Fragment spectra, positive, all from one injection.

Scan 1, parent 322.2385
HIGH (40-100%) at m/z 290.2119 [C18H28NO2+]	322.2383 [C19H32NO3+ (precursor)].
LOW (0-10%) at m/z 122.0612 [C7H8NO+]	123.0696	136.0775 [C8H10NO+]	137.0868	150.0917	178.1223	179.1307	180.1374 [C11H18NO+]	192.1390 [C12H18NO+]	262.2161 [C17H28NO+]	291.2145	292.2184.
What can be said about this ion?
[M+H]+ of C19H31NO3; a weak lead is methyl 12-(5-hydroxy-6-methyl-2-pyridinyl)dodecanoate, COC(=O)CCCCCCCCCCCc1ccc(O)c(C)n1 or something close to it. (p = 0.50). It comes off at 4.8 min.
Candidates for C19H31NO3 [M+H]+, with the chance of each: methyl 12-(5-hydroxy-6-methyl-2-pyridinyl)dodecanoate, COC(=O)CCCCCCCCCCCc1ccc(O)c(C)n1 (0.27); not listed (0.73)

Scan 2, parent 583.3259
HIGH (40-100%) at m/z 155.0119.
MID (10-40%) at m/z 98.9865	341.3060 [C21H41O3+].
LOW (0-10%) at m/z 95.0871	111.1184 [C8H15+]	156.0149	267.2718 [C18H35O+]	301.1429	302.1453	317.0650	342.3134	421.2688	429.3289	558.0104.
What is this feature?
Probably LPI 18:0, C27H53O12P, as [M+H-H2O]+. (p = 0.77). It comes off at 7.0 min.

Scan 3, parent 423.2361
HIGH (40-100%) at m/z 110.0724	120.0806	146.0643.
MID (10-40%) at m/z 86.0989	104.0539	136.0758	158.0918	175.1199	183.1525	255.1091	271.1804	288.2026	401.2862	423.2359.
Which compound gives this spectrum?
No formula scored well. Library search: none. It comes off at 3.4 min.

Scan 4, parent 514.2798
HIGH (40-100%) at m/z 335.2355 [C24H31O+]	353.2456 [C24H33O2+]	460.2487.
MID (10-40%) at m/z 126.0224 [C2H8NO3S+]	208.0636	227.1428 [C16H19O+]	253.1577 [C18H21O+]	317.2256 [C24H29+]	336.2386	354.2490	461.2525	478.2600 [C26H40NO5S+]	479.2618	496.2713 [C26H42NO6S+].
Best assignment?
Likely 7-oxo-taurodeoxycholate, CC(CCC(=O)NCCS(=O)(=O)O)C1CCC2C3C(=O)CC4CC(O)CCC4(C)C3CC(O)C12C (C26H43NO7S, [M+H]+). Likely class: Steroids and steroid derivatives. (p = 0.70). It comes off at 4.1 min.
Candidates for C26H43NO7S [M+H]+, with the chance of each: 7-oxo-taurodeoxycholate, CC(CCC(=O)NCCS(=O)(=O)O)C1CCC2C3C(=O)CC4CC(O)CCC4(C)C3CC(O)C12C (0.70); not listed (0.30)

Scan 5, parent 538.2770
HIGH (40-100%) at m/z 148.0041.
MID (10-40%) at m/z 484.2444	502.2563	518.2203	520.2654	536.2300	538.2756.
LOW (0-10%) at m/z 126.0218 [C2H8NO3S+]	150.0001	337.2515	395.2547	462.2650	503.2612	521.2692.
Best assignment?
Ion C26H45NNaO7S+, likely [M+Na]+ of C26H45NO7S; structure open. Likely class: Steroids and steroid derivatives. This scan alone may not settle the call. (p = 0.89). It comes off at 4.0 min.
Candidates for C26H45NO7S [M+Na]+, with the chance of each: taurohyocholic acid, CC(CCC(=O)NCCS(=O)(=O)O)C1CCC2C3C(O)C(O)C4CC(O)CCC4(C)C3CCC12C (0.28); CC(CCC(=O)NCCS(=O)(=O)O)C1CCC2C3C(O)CC4CC(O)CCC4(C)C3C(O)CC12C (0.03); CC(CCC(=O)NCCS(=O)(=O)O)C1CCC2C3CC(O)C4CC(O)CCC4(C)C3CC(O)C12C (0.03); not listed (0.66)

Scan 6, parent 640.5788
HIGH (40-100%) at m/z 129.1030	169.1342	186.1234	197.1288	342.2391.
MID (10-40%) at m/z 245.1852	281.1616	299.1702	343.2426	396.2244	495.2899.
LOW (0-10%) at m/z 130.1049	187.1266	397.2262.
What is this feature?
No formula scored well. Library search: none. It comes off at 3.5 min.

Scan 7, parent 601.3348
HIGH (40-100%) at m/z 341.3062 [C21H41O3+].
MID (10-40%) at m/z 155.0114 [C3H8O5P+]	313.1557 [C16H26O4P+]	342.3096.
LOW (0-10%) at m/z 98.9863	109.0313	173.0223	261.0373	267.2691	314.1603	317.0652	335.0737	343.3111	421.2739.
What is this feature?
Probably LPI 18:0, C27H53O12P, as [M+H]+. (p = 0.78). It comes off at 7.0 min.

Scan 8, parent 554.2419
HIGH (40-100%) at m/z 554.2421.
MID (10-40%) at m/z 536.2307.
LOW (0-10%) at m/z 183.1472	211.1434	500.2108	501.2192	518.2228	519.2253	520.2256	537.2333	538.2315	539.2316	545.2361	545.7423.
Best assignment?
Precursor loses H2O to 536.2307, 2 H2O to 518.2228. No formula scored well. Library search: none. It comes off at 4.0 min.

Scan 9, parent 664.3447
HIGH (40-100%) at m/z 361.2736 [C23H37O3+].
MID (10-40%) at m/z 188.0921 [C8H14NO4+]	220.0380 [C7H11NO5P+]	362.2789.
LOW (0-10%) at m/z 119.0880	129.0550 [C6H9O3+]	133.1046	152.0733	203.1791 [C15H23+]	268.0620	286.0735 [C15H12NO5+]	363.2795	580.2969	622.0312.
Which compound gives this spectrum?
Ion C31H55NO12P+, likely [M+H]+ of C31H54NO12P; structure open. (p = 0.88). It comes off at 6.0 min.
Candidates for C31H54NO12P [M+H]+, with the chance of each: CCCCCC=CCC=CCC=CCC=CCCCC(=O)OC(CO)COP(=O)(O)OCCNCC1(O)OCC(O)C(O)C1O (in silico) (0.15); CCCCCC=CCC=CCC=CCC=CCCCC(=O)OCC(O)COP(=O)(O)OCCNCC1(O)OCC(O)C(O)C1O (in silico) (0.06); not listed (0.79)

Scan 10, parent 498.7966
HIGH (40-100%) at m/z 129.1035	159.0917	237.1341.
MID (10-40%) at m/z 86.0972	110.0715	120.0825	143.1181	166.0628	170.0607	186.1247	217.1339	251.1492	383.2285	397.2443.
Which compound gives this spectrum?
By mass alone: 86.0972 C5H12N+. No formula scored well. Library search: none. It comes off at 3.6 min.

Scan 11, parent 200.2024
HIGH (40-100%) at m/z 200.2023 [C12H26NO+ (precursor)].
MID (10-40%) at m/z 102.0936 [C5H12NO+].
LOW (0-10%) at m/z 88.0778 [C4H10NO+]	165.0891.
Identity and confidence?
Ion C12H26NO+, likely [M+H]+ of C12H25NO; structure open. (p = 0.78). It comes off at 6.2 min.
Candidates for C12H25NO [M+H]+, with the chance of each: Dodecanamide, CCCCCCCCCCCC(N)=O (0.35); N-(8-methylnonyl)acetamide, CC(=O)NCCCCCCCC(C)C (0.10); not listed (0.55)

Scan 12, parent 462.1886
HIGH (40-100%) at m/z 130.0492 [C5H8NO3+]	177.0328	217.1331 [C13H17N2O+].
MID (10-40%) at m/z 120.0815 [C8H10N+]	131.0467 [C4H7N2O3+]	145.0627 [C5H9N2O3+]	162.0213 [C5H8NO3S+]	179.0480	230.1186 [C14H16NO2+]	231.0424	245.1273	251.1401 [C13H19N2O3+]	288.0656 [C10H14N3O5S+]	348.1889 [C16H30NO5S+].
What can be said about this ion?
Ion C19H32N3O8S+, likely [M+H]+ of C19H31N3O8S; structure open. (p = 0.85). It comes off at 3.7 min.
Candidates for C19H31N3O8S [M+H]+, with the chance of each: CCCCCC1OC(=O)CC1SCC(NC(=O)CCC(N)C(=O)O)C(=O)NCC(=O)O (in silico) (0.15); not listed (0.85)

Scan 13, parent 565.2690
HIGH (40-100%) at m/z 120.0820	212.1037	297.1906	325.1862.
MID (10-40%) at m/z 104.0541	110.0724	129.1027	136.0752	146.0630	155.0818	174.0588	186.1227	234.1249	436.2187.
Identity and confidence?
By mass alone: 120.0820 C8H10N+. No formula scored well. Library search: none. It comes off at 3.8 min.

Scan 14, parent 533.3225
HIGH (40-100%) at m/z 126.0220 [C2H8NO3S+]	337.2516	355.2629	462.2646	480.2746	518.2227.
MID (10-40%) at m/z 148.0037	159.1166 [C12H15+]	161.1322 [C12H17+]	208.0623 [C10H10NO4+]	319.2421	338.2550	463.2664	481.2785.
Annotation?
[M+NH4]+ of C26H45NO7S; a weak lead is taurohyocholic acid, CC(CCC(=O)NCCS(=O)(=O)O)C1CCC2C3C(O)C(O)C4CC(O)CCC4(C)C3CCC12C or something close to it. Likely class: Steroids and steroid derivatives. This scan alone may not settle the call. (p = 0.55). It comes off at 4.0 min.
Candidates for C26H45NO7S [M+NH4]+, with the chance of each: taurohyocholic acid, CC(CCC(=O)NCCS(=O)(=O)O)C1CCC2C3C(O)C(O)C4CC(O)CCC4(C)C3CCC12C (0.36); CC(CCC(=O)NCCS(=O)(=O)O)C1CCC2C3(O)CCC4CC(O)CCC4(C)C3CC(O)C12C (0.09); CC(CCC(=O)NCCS(=O)(=O)O)C1CCC2C3C(O)CC4CC(O)CCC4(C)C3(O)CCC12C (0.03); not listed (0.52)

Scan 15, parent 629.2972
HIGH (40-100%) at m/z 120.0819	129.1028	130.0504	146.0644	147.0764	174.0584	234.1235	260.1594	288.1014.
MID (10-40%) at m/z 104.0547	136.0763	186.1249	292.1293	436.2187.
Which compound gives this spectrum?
By mass alone: 120.0819 C8H10N+. No formula scored well. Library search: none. It comes off at 3.6 min.

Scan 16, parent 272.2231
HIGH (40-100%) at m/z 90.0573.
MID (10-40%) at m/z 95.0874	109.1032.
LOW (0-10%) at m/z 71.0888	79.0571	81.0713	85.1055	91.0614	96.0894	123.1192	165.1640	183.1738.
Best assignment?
Composition C15H30NO3+; not identified further. This scan alone may not settle the call. Much of the strong signal is not assigned to this ion. It comes off at 6.4 min.

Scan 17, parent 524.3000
HIGH (40-100%) at m/z 184.0753	339.2906 [C21H39O3+].
MID (10-40%) at m/z 155.0106 [C3H8O5P+]	340.2948	352.2844 [C21H38NO3+].
LOW (0-10%) at m/z 86.0994	88.0431	98.9845 [H4O4P+]	173.0219 [C3H10O6P+]	353.2914	387.2914.
Identity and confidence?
Tentatively the lipid LPS 18:1 (C24H46NO9P, [M+H]+). (p = 0.64). It comes off at 6.6 min.

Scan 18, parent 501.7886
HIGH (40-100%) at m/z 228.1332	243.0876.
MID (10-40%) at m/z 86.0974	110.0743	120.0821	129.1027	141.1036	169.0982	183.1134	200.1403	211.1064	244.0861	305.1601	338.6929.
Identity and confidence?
By mass alone: 120.0821 C8H10N+, 86.0974 C5H12N+. No formula scored well. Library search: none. It comes off at 3.5 min.

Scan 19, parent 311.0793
HIGH (40-100%) at m/z 156.0768 [C6H10N3O2+ (piece *Nc1cc(OC)nc(OC)n1)].
MID (10-40%) at m/z 108.0459 [C6H6NO+]	154.0603 [C6H8N3O2+ (piece *Nc1cc(OC)nc(OC)n1)]	156.0112 [C6H6NO2S+ (piece *S(=O)(=O)c1ccc(N)cc1)]	245.1027 [C12H13N4O2+]	311.0797 [C12H15N4O4S+ (precursor)].
LOW (0-10%) at m/z 92.0515 [C6H6N+ (piece *c1ccc(N)cc1)]	110.0609	141.0553 [C7H9O3+]	155.0681	157.0785	173.0589	218.0223	230.0811.
What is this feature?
Likely Sulfadimethoxine, COc1cc(NS(=O)(=O)c2ccc(N)cc2)nc(OC)n1 (C12H14N4O4S, [M+H]+). Likely class: Benzene and substituted derivatives. This scan alone may not settle the call. (p = 0.71). It comes off at 3.9 min.
Candidates for C12H14N4O4S [M+H]+, with the chance of each: Sulfadimethoxine, COc1cc(NS(=O)(=O)c2ccc(N)cc2)nc(OC)n1 (0.71); Sulfadoxine, COc1ncnc(NS(=O)(=O)c2ccc(N)cc2)c1OC (0.07); sulphamoprine, COc1cc(OC)nc(NS(=O)(=O)c2ccc(N)cc2)n1 (0.05); not listed (0.17)

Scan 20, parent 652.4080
HIGH (40-100%) at m/z 89.0609 [C4H9O2+]	133.0863 [C6H13O3+]	177.1122 [C8H17O4+].
MID (10-40%) at m/z 86.0991	129.1022	131.0727 [C6H11O3+]	221.1376 [C10H21O5+]	500.2707	635.3806	652.4090 [C28H62NO15+ (precursor)].
LOW (0-10%) at m/z 70.0687	136.0765	146.0662	636.3878 [C27H58NO15+].
What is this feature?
[M+NH4]+ of C28H58O15; best candidate, uncertain: HO-PEG14-OH, OCCOCCOCCOCCOCCOCCOCCOCCOCCOCCOCCOCCOCCOCCO. (p = 0.67). It comes off at 3.5 min.
Candidates for C28H58O15 [M+NH4]+, with the chance of each: HO-PEG14-OH, OCCOCCOCCOCCOCCOCCOCCOCCOCCOCCOCCOCCOCCOCCO (0.67); not listed (0.33)

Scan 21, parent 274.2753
HIGH (40-100%) at m/z 274.2752 [C16H36NO2+ (precursor)].
MID (10-40%) at m/z 256.2662 [C16H34NO+].
LOW (0-10%) at m/z 257.2644.
Which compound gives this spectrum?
Composition C16H36NO2+; not identified further. This scan alone may not settle the call. (p = 0.98). It comes off at 5.3 min.
Candidates, with the chance of each: Palmitic acid, CCCCCCCCCCCCCCCC(=O)O as [M+NH4]+ (0.29); Lauryldiethanolamine, CCCCCCCCCCCCN(CCO)CCO as [M+H]+ (0.03); not listed (0.68)

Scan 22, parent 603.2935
HIGH (40-100%) at m/z 155.0114 [C3H8O5P+]	287.2379 [C20H31O+].
MID (10-40%) at m/z 98.9864 [H4O4P+]	119.0862 [C9H11+]	133.1016 [C10H13+]	147.1163 [C11H15+]	161.1343 [C12H17+]	171.1175 [C13H15+]	189.1643 [C14H21+]	203.1789 [C15H23+]	245.2287 [C18H29+]	269.2281 [C20H29+]	288.2429	361.2747 [C23H37O3+].
Annotation?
Ion formula probably C29H48O11P+. (p = 0.73). It comes off at 6.1 min.

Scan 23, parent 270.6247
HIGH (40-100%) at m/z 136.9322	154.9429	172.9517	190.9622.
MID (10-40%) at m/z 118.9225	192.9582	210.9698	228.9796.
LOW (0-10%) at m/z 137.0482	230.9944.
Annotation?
Likely inorganic or metal-containing ion. (p = 0.80). It comes off at 6.3 min.

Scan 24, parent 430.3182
HIGH (40-100%) at m/z 85.0307	430.3169 [C23H44NO6+ (precursor)].
MID (10-40%) at m/z 205.1992	223.2056 [C15H27O+]	287.2207 [C16H31O4+]	325.2365 [C19H33O4+].
LOW (0-10%) at m/z 121.1028 [C9H13+]	125.0973 [C8H13O+]	135.1168 [C10H15+]	144.1028 [C7H14NO2+]	251.2014 [C16H27O2+]	269.2115 [C16H29O3+]	288.2272	353.2331 [C20H33O5+].
What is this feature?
Composition C23H44NO6+; not identified further. (p = 1.00). It comes off at 5.2 min.

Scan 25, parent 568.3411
HIGH (40-100%) at m/z 184.0748.
MID (10-40%) at m/z 104.1090 [C5H14NO+]	507.2493	568.3392 [C30H51NO7P+ (precursor)].
LOW (0-10%) at m/z 86.0993	105.1133	123.0578	125.0018 [C2H6O4P+]	146.9795	185.0772	313.2781	385.2721	550.3287 [C30H49NO6P+]	551.3339.
Annotation?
Probably LPC 22:6, C30H50NO7P, as [M+H]+. (p = 0.86). It comes off at 6.3 min.

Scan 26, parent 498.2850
HIGH (40-100%) at m/z 184.0759	313.2747 [C19H37O3+].
MID (10-40%) at m/z 155.0123	173.0211 [C3H10O6P+]	314.2778	326.2686 [C19H36NO3+].
LOW (0-10%) at m/z 88.0393 [C3H6NO2+]	98.9851 [H4O4P+]	106.0516 [C3H8NO3+]	125.0013 [C2H6O4P+]	239.2377 [C16H31O+]	302.2026	328.1772	328.2822.
Which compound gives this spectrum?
Tentatively the lipid LPS 16:0 (C22H44NO9P, [M+H]+). (p = 0.69). It comes off at 6.4 min.

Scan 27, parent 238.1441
HIGH (40-100%) at m/z 178.1234 [C11H16NO+].
MID (10-40%) at m/z 136.1137 [C9H14N+]	148.0767 [C9H10NO+]	179.1271	238.1438 [C13H20NO3+ (precursor)].
LOW (0-10%) at m/z 108.0817 [C7H10N+]	109.0667 [C7H9O+]	119.0870 [C9H11+]	120.0881	121.0898	135.1012	137.0960 [C9H13O+]	149.0775	150.1264.
Identity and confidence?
Ion C13H20NO3+, likely [M+H]+ of C13H19NO3; structure open. (p = 0.85). It comes off at 5.0 min.

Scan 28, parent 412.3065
HIGH (40-100%) at m/z 341.2471 [C23H33O2+].
MID (10-40%) at m/z 199.1460	342.2514.
LOW (0-10%) at m/z 107.0885	159.1166 [C12H15+]	161.1384	185.1312	213.1642 [C16H21+]	231.1387	247.1713	259.1732	281.2273 [C21H29+]	323.2316	359.2579 [C23H35O3+].
What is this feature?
Ion formula probably C23H42NO5+. This ion alone may not settle the call. (p = 0.83). It comes off at 4.9 min.

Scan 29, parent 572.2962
HIGH (40-100%) at m/z 184.0738 [C5H15NO4P+].
MID (10-40%) at m/z 98.9861 [H4O4P+]	173.0208 [C3H10O6P+]	387.2892 [C25H39O3+].
LOW (0-10%) at m/z 88.0409 [C3H6NO2+]	106.0517 [C3H8NO3+]	131.0921	135.1182 [C10H15+]	295.2418	313.2526 [C22H33O+]	388.2939	389.3019	400.2852.
Identity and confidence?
Tentatively the lipid LPS 22:5 (C28H46NO9P, [M+H]+). (p = 0.65). It comes off at 6.5 min.

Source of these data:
Organism: Mus musculus
Acquired on: impact
Method: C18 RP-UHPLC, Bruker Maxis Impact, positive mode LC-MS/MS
